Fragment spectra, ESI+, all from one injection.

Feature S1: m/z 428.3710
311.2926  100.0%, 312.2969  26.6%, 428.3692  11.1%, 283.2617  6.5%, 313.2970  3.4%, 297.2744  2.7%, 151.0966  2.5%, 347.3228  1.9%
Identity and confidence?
Best ion formula, uncertain: C25H50NO4+. tR 551 s.
Peaks:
- 428.3692 = precursor
- 311.2926 = C20H39O2+ loss of C5H11NO2
- 283.2617 = C18H35O2+ loss of C7H15NO2

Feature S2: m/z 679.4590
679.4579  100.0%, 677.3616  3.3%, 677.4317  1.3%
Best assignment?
Composition C33H68NaO12+; not identified further. Another ion of the same compound would help confirm this. tR 497 s.

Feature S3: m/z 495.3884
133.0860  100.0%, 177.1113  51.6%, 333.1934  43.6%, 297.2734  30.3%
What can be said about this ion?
[M+H]+ of C26H54O8; a weak lead is Dodecylheptaglycol, CCCCCCCCCCCCOCCOCCOCCOCCOCCOCCOCCO or something close to it. Class: Organooxygen compounds. tR 529 s.
Ranked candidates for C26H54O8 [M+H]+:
- Dodecylheptaglycol, CCCCCCCCCCCCOCCOCCOCCOCCOCCOCCOCCO, p=66%
- not listed, p=34%
Peaks:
- 177.1113 = C8H17O4+
- 133.0860 = C6H13O3+

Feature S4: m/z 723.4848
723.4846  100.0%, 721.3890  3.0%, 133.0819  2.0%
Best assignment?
Composition C35H72NaO13+; not identified further. Another ion of the same compound would help confirm this. tR 496 s.

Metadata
Species named by the depositors: Homo sapiens
Instrument: maXis
Material: child mattress dust
Health: no asthma
Title: Mattress Dust
Keywords: asthma
